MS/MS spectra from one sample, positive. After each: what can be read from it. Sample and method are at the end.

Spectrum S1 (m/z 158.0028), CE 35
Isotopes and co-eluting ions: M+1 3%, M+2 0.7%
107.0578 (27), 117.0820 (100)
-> Likely inorganic or metal-containing ion. A better scan would help confirm this. Confidence 0.78. Observed at 1456 s.

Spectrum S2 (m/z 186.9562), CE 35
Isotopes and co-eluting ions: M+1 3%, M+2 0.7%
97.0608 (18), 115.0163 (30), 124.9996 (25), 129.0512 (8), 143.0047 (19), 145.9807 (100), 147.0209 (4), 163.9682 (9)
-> Likely inorganic or metal-containing ion. A better scan would help confirm this. Confidence 0.78. Observed at 1458 s.

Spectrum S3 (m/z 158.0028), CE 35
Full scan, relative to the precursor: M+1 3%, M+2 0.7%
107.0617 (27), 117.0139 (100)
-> Likely inorganic or metal-containing ion. A better scan would help confirm this. Confidence 0.78. Observed at 1459 s.

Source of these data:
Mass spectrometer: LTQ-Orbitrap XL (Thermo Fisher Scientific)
This injection: blank or medium control
Data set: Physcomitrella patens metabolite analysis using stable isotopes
